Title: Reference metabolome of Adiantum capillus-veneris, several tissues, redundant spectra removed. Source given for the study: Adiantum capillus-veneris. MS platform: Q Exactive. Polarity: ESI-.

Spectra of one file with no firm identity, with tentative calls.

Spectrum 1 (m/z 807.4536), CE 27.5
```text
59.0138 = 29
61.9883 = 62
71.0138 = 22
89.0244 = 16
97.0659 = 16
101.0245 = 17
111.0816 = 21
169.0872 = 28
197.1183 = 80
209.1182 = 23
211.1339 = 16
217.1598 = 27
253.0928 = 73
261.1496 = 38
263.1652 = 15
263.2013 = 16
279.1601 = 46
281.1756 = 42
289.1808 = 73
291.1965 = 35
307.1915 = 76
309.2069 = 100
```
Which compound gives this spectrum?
Fragments with one fitting formula: 111.0816 C7H11O-, 101.0245 C4H5O3-, 97.0659 C6H9O-, 89.0244 C3H5O3-, 71.0138 C3H3O2-, 59.0138 C2H3O2-. Formula: undetermined. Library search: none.

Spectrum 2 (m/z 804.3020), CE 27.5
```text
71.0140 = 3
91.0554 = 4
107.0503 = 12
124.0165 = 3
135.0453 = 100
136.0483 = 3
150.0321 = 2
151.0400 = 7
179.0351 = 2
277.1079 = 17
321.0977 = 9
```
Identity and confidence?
Fragments with one fitting formula: 151.0400 C8H7O3-, 107.0503 C7H7O-. Formula: undetermined. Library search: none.

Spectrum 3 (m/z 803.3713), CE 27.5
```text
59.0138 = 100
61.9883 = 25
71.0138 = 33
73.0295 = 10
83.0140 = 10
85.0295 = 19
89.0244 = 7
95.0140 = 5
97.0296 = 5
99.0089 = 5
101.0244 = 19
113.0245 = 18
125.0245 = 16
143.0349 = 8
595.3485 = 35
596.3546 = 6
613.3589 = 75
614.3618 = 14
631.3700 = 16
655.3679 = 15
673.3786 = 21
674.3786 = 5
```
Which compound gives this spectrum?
Best ion formula, uncertain: C38H59O18-.
Assigned peaks: 631.3700: C32H55O12- (loss of C6H4O6) | 613.3589: C32H53O11- (loss of C6H6O7) | 595.3485: C32H51O10- | 143.0349: C6H7O4- | 125.0245: C6H5O3- | 113.0245: C5H5O3- | 101.0244: C4H5O3- | 99.0089: C4H3O3- | 97.0296: C5H5O2- | 95.0140: C5H3O2- | 89.0244: C3H5O3- | 85.0295: C4H5O2- | 83.0140: C4H3O2- | 73.0295: C3H5O2- | 71.0138: C3H3O2- | 59.0138: C2H3O2-

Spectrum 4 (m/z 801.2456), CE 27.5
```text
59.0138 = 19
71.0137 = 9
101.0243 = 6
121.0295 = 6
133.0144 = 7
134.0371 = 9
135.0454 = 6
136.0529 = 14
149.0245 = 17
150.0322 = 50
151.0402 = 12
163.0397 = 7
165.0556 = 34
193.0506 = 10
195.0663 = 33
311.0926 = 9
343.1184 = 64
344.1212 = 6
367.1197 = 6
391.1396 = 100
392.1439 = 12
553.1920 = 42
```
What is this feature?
Best ion formula, uncertain: C35H45O21-.
Assigned peaks: 391.1396: C20H23O8- | 367.1197: C21H19O6- | 311.0926: C18H15O5- | 195.0663: C10H11O4- | 193.0506: C10H9O4- | 165.0556: C9H9O3- | 163.0397: C9H7O3- | 151.0402: C8H7O3- | 150.0322: C8H6O3-• | 149.0245: C8H5O3- | 136.0529: C8H8O2-• | 135.0454: C8H7O2- | 133.0144: C4H5O5- | 121.0295: C7H5O2- | 101.0243: C4H5O3- | 71.0137: C3H3O2- | 59.0138: C2H3O2-

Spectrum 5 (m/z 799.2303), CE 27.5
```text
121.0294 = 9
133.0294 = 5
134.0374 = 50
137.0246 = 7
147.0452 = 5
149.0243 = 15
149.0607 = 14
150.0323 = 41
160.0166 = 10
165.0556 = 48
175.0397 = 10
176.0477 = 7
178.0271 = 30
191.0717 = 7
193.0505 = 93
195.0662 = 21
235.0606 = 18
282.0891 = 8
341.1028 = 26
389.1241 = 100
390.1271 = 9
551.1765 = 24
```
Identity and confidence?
C35H43O21-; most likely C35H44O21 as [M-H]-. No structure assigned.
Assigned peaks: 389.1241: C20H21O8- | 195.0662: C10H11O4- | 193.0505: C10H9O4- | 191.0717: C11H11O3- | 178.0271: C9H6O4-• | 175.0397: C10H7O3- | 165.0556: C9H9O3- | 150.0323: C8H6O3-• | 149.0607: C9H9O2- | 149.0243: C8H5O3- | 147.0452: C9H7O2- | 137.0246: C7H5O3- | 134.0374: C8H6O2-• | 133.0294: C8H5O2- | 121.0294: C7H5O2-

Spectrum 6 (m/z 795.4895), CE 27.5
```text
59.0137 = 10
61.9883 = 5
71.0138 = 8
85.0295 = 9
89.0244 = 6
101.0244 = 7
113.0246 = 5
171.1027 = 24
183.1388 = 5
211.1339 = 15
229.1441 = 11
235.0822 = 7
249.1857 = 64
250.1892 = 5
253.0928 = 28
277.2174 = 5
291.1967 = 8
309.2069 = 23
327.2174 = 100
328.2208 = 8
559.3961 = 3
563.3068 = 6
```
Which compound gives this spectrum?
Fragments with one fitting formula: 171.1027 C9H15O3-, 101.0244 C4H5O3-, 89.0244 C3H5O3-, 85.0295 C4H5O2-, 71.0138 C3H3O2-, 59.0137 C2H3O2-. Formula: undetermined. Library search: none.

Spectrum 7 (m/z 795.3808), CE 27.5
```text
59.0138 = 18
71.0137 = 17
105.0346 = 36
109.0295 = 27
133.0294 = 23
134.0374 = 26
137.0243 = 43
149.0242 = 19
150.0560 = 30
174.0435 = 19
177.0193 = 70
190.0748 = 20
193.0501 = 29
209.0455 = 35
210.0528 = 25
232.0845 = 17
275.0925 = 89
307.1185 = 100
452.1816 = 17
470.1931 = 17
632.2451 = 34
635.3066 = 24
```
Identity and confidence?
Best ion formula, uncertain: C40H59O16-.
Assigned peaks: 307.1185: C16H19O6- | 275.0925: C15H15O5- | 209.0455: C10H9O5- | 193.0501: C10H9O4- | 177.0193: C9H5O4- | 149.0242: C8H5O3- | 137.0243: C7H5O3- | 134.0374: C8H6O2-• | 133.0294: C8H5O2- | 109.0295: C6H5O2- | 105.0346: C7H5O- | 71.0137: C3H3O2- | 59.0138: C2H3O2-

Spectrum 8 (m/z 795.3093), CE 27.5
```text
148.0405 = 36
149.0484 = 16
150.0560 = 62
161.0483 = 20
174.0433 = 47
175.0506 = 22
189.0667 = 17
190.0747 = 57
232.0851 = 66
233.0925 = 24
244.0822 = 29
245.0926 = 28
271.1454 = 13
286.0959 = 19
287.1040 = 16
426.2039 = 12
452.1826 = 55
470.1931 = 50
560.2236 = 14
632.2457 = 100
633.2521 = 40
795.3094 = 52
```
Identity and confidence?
Fragments with one fitting formula: 150.0560 C8H8NO2-. Formula: undetermined. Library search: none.

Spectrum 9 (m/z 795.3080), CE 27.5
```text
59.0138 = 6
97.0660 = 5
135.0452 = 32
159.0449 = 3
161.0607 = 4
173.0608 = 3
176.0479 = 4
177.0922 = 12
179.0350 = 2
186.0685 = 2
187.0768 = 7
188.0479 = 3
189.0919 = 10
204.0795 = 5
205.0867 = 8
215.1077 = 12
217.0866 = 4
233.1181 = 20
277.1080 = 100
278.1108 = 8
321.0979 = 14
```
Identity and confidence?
Best ion formula, uncertain: C38H51O18-.
Assigned peaks: 321.0979: C16H17O7- | 277.1080: C15H17O5- | 233.1181: C14H17O3- | 217.0866: C13H13O3- | 215.1077: C14H15O2- | 205.0867: C12H13O3- | 189.0919: C12H13O2- | 187.0768: C12H11O2- | 177.0922: C11H13O2- | 161.0607: C10H9O2- | 135.0452: C8H7O2- | 97.0660: C6H9O- | 59.0138: C2H3O2-

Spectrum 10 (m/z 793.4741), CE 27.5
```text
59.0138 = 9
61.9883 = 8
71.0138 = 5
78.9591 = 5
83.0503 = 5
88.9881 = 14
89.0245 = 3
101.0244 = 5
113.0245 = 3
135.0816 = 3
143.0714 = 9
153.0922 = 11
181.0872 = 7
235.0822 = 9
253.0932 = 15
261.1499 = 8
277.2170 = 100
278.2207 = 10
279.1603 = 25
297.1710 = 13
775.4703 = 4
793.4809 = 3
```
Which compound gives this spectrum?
Best ion formula, uncertain: C43H69O13-.
Assigned peaks: 793.4809: C43H69O13- (precursor) | 297.1710: C16H25O5- | 279.1603: C16H23O4- | 277.2170: C18H29O2- | 261.1499: C16H21O3- | 253.0932: C9H17O8- | 235.0822: C9H15O7- | 181.0872: C10H13O3- | 153.0922: C9H13O2- | 143.0714: C7H11O3- | 101.0244: C4H5O3- | 88.9881: C2HO4- | 83.0503: C5H7O- | 71.0138: C3H3O2- | 59.0138: C2H3O2-

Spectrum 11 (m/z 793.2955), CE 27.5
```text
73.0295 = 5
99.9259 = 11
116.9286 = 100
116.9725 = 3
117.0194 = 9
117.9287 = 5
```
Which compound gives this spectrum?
Fragments with one fitting formula: 117.0194 C4H5O4-, 73.0295 C3H5O2-. Formula: undetermined. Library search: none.

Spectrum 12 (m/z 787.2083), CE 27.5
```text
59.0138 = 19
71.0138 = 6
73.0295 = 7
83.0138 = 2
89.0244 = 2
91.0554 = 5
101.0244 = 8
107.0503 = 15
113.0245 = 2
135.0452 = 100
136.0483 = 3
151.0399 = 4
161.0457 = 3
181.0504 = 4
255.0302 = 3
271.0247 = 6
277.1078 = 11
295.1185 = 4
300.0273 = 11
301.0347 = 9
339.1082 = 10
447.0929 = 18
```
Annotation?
Fragments with one fitting formula: 107.0503 C7H7O-, 101.0244 C4H5O3-, 73.0295 C3H5O2-, 71.0138 C3H3O2-, 59.0138 C2H3O2-. Formula: undetermined. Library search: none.

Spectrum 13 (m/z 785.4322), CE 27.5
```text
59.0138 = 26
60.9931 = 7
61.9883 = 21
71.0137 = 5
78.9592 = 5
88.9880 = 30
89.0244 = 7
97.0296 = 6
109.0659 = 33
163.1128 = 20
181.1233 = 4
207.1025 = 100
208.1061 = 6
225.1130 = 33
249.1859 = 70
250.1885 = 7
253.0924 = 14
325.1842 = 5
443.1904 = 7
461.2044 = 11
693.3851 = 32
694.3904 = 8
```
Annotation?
Fragments with one fitting formula: 163.1128 C11H15O-, 109.0659 C7H9O-, 97.0296 C5H5O2-, 89.0244 C3H5O3-, 71.0137 C3H3O2-, 59.0138 C2H3O2-. Formula: undetermined. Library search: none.

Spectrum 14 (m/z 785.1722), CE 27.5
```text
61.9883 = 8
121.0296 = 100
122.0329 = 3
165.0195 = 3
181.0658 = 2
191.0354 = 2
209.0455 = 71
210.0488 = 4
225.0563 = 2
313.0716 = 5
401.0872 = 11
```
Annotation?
Tentatively O=C(O)c1ccc(C(=O)OCCOC(=O)c2ccc(C(=O)OCCOC(=O)c3ccc(C(=O)OCCOC(=O)c4ccc(C(=O)OCCO)cc4)cc3)cc2)cc1 (C40H34O17, [M-H]-).
Ranked candidates for C40H34O17 [M-H]-: O=C(O)c1ccc(C(=O)OCCOC(=O)c2ccc(C(=O)OCCOC(=O)c3ccc(C(=O)OCCOC(=O)c4ccc(C(=O)OCCO)cc4)cc3)cc2)cc1 0.67 | none of these 0.33
Assigned peaks: 313.0716: C17H13O6- | 209.0455: C10H9O5- | 121.0296: C7H5O2-

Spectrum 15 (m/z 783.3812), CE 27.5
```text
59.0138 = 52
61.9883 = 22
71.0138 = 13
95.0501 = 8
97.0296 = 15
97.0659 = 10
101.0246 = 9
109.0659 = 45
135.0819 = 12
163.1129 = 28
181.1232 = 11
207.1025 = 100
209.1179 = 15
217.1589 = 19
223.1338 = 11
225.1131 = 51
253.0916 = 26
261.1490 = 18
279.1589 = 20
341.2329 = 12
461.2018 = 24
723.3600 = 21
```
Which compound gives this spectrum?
Best ion formula, uncertain: C39H59O16-.
Assigned peaks: 723.3600: C37H55O14- (loss of C2H4O2) | 225.1131: C12H17O4- | 223.1338: C13H19O3- | 209.1179: C12H17O3- | 207.1025: C12H15O3- | 181.1232: C11H17O2- | 163.1129: C11H15O- | 135.0819: C9H11O- | 109.0659: C7H9O- | 101.0246: C4H5O3- | 97.0659: C6H9O- | 97.0296: C5H5O2- | 95.0501: C6H7O- | 71.0138: C3H3O2- | 59.0138: C2H3O2-

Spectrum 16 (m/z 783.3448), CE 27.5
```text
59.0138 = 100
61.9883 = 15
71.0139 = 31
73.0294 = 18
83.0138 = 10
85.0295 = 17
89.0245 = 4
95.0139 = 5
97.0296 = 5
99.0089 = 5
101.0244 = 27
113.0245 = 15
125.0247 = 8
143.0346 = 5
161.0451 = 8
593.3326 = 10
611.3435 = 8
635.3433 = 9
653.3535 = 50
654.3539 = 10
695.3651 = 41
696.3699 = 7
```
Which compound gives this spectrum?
Best ion formula, uncertain: C38H55O17-.
Assigned peaks: 695.3651: C36H55O13- (loss of C2O4) | 635.3433: C34H51O11- (loss of C4H4O6) | 611.3435: C32H51O11- (loss of C6H4O6) | 161.0451: C6H9O5- | 143.0346: C6H7O4- | 125.0247: C6H5O3- | 113.0245: C5H5O3- | 101.0244: C4H5O3- | 99.0089: C4H3O3- | 97.0296: C5H5O2- | 95.0139: C5H3O2- | 89.0245: C3H5O3- | 85.0295: C4H5O2- | 83.0138: C4H3O2- | 73.0294: C3H5O2- | 71.0139: C3H3O2- | 59.0138: C2H3O2-

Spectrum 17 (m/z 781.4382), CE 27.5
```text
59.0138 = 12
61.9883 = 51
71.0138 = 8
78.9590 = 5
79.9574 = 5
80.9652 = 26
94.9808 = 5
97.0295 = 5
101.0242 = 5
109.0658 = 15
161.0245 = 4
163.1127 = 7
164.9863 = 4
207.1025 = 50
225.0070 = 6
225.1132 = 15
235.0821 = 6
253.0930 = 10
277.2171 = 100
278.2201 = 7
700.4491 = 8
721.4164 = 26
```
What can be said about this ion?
Best ion formula, uncertain: C41H65O14-.
Assigned peaks: 721.4164: C39H61O12- (loss of C2H4O2) | 277.2171: C18H29O2- | 253.0930: C9H17O8- | 235.0821: C9H15O7- | 225.1132: C12H17O4- | 207.1025: C12H15O3- | 163.1127: C11H15O- | 161.0245: C9H5O3- | 109.0658: C7H9O- | 101.0242: C4H5O3- | 97.0295: C5H5O2- | 71.0138: C3H3O2- | 59.0138: C2H3O2-

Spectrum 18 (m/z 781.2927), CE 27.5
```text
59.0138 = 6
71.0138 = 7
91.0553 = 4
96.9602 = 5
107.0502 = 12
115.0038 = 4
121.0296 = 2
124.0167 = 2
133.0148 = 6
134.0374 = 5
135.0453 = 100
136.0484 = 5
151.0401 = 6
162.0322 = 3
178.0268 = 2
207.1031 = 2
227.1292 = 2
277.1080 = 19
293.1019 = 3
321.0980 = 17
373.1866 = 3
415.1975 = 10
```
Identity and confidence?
Best ion formula, uncertain: C37H49O18-.
Assigned peaks: 415.1975: C20H31O9- | 321.0980: C16H17O7- | 277.1080: C15H17O5- | 151.0401: C8H7O3- | 135.0453: C8H7O2- | 133.0148: C4H5O5- | 115.0038: C4H3O4- | 107.0502: C7H7O- | 91.0553: C7H7- | 71.0138: C3H3O2- | 59.0138: C2H3O2-

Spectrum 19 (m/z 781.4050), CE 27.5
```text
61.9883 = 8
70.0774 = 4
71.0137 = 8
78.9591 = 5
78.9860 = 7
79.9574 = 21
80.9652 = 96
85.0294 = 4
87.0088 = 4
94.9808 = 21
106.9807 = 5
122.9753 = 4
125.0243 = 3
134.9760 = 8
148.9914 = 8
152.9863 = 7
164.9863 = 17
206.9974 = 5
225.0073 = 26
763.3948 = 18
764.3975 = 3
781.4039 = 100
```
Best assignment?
C37H65O15S-; most likely C37H66O15S as [M-H]-. No structure assigned.
Assigned peaks: 781.4039: C37H65O15S- (precursor) | 763.3948: C37H63O14S- (loss of H2O) | 225.0073: C6H9O7S- | 206.9974: C6H7O6S- | 164.9863: C4H5O5S- | 152.9863: C3H5O5S- | 148.9914: C4H5O4S- | 134.9760: C3H3O4S- | 106.9807: C2H3O3S- | 94.9808: CH3O3S- | 85.0294: C4H5O2- | 80.9652: HO3S- | 78.9860: CH3O2S- | 71.0137: C3H3O2-

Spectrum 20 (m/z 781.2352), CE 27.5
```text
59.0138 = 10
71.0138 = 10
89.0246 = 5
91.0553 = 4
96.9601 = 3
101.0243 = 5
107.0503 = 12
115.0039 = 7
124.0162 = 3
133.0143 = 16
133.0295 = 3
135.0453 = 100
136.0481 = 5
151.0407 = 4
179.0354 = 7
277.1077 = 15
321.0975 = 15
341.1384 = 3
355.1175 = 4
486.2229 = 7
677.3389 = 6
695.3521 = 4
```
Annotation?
Best ion formula, uncertain: C39H41O17-.
Assigned peaks: 179.0354: C9H7O4- | 135.0453: C8H7O2- | 133.0143: C4H5O5- | 115.0039: C4H3O4- | 107.0503: C7H7O- | 101.0243: C4H5O3- | 89.0246: C3H5O3- | 71.0138: C3H3O2- | 59.0138: C2H3O2-

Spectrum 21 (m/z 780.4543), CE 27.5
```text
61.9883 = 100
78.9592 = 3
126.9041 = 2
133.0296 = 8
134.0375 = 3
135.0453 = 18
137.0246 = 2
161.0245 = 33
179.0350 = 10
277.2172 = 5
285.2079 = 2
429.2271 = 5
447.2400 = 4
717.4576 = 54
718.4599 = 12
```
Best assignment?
Best ion formula, uncertain: C41H66NO13-.
Assigned peaks: 447.2400: C25H35O7- | 277.2172: C18H29O2- | 179.0350: C9H7O4- | 161.0245: C9H5O3- | 135.0453: C8H7O2- | 133.0296: C8H5O2-

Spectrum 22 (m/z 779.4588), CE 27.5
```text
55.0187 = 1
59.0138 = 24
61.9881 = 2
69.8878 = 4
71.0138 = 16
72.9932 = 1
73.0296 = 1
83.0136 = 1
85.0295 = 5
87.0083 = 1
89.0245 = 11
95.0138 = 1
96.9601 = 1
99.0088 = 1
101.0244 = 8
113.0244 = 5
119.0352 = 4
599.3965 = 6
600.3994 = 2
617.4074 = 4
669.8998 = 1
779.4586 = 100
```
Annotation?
[M-H]- of C42H68O13; a weak lead is CC1(C)CCC2(C)C(O)CC3(C)C(=CCC4C5(C)CCC(OC6OC(C(=O)O)C(O)C(O)C6OC6OC(CO)C(O)C(O)C6O)C(C)(C)C5CCC43C)C2C1 or something close to it. Likely class: Prenol lipids.
Ranked candidates for C42H68O13 [M-H]-: Azukisaponin I, CC1(C)CC(O)C2(C)CCC3(C)C(=CCC4C5(C)CCC(OC6OC(C(=O)O)C(O)C(O)C6OC6OC(CO)C(O)C(O)C6O)C(C)(C)C5CCC43C)C2C1 0.14 | CC1(C)CCC2(C)C(O)CC3(C)C(=CCC4C5(C)CCC(OC6OC(C(=O)O)C(O)C(O)C6OC6OC(CO)C(O)C(O)C6O)C(C)(C)C5CCC43C)C2C1 0.07 | none of these 0.79
Assigned peaks: 779.4586: C42H67O13- (precursor) | 617.4074: C36H57O8- (loss of C6H10O5) | 599.3965: C36H55O7- (loss of C6H12O6) | 119.0352: C4H7O4- | 113.0244: C5H5O3- | 101.0244: C4H5O3- | 95.0138: C5H3O2- | 89.0245: C3H5O3- | 85.0295: C4H5O2- | 83.0136: C4H3O2- | 71.0138: C3H3O2- | 59.0138: C2H3O2-
